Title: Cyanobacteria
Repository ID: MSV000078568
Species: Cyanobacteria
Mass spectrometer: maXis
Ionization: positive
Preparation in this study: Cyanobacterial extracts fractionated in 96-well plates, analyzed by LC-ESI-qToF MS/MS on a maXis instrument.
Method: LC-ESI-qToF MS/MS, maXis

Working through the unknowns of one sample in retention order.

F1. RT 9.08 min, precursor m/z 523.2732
m/z 301.1782/13.8 (C19H25O3+);302.1785/3.1;307.0303/3.1;361.1880/3.1 (C23H25N2O2+ loss of C9H10N2O);407.2213/3.3 (C27H27N4+ loss of C5H8O3);421.2024/10.5 (C27H25N4O+ loss of C5H10O2);435.2184/15.2 (C28H27N4O+ loss of C4H8O2);436.2205/10.1;449.2375/4.0 (C29H29N4O+ loss of C3H6O2);450.2391/11.9 (C31H32NO2+ loss of CH3N3O);451.2468/4.7 (C29H31N4O+ loss of C3H4O2);477.2628/4.1 (C31H33N4O+ loss of CH2O2);494.2720/3.5;495.2784/11.2 (C31H35N4O2+ loss of CO);496.2769/5.6;506.2651/3.7;521.1512/21.0;523.2701/100.0 (C32H35N4O3+ (precursor)).
Which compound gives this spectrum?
C32H35N4O3+; most likely C32H34N4O3 as [M+H]+. No structure assigned. This scan alone may not settle the call.

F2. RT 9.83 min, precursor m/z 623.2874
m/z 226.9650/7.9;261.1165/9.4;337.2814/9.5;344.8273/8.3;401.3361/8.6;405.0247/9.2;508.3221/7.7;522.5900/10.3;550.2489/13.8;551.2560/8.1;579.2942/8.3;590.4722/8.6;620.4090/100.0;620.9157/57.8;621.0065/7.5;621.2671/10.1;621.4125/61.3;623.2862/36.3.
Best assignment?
Tentative composition C36H39N4O6+. This scan alone may not settle the call. Some main peaks are unassigned, so the spectrum may be mixed.

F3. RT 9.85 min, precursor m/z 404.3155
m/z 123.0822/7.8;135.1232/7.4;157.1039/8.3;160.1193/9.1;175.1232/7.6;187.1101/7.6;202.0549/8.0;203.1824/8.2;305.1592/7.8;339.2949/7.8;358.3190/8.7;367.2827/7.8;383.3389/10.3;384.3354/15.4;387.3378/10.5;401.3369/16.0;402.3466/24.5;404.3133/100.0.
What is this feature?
Tentative composition C25H42NO3+.

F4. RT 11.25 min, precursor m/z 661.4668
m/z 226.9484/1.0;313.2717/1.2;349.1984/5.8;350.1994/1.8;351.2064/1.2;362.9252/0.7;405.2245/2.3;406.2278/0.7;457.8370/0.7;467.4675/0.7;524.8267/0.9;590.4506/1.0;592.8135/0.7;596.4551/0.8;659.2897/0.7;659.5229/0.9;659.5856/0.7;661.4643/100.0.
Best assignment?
Tentative composition C37H66NaO8+.
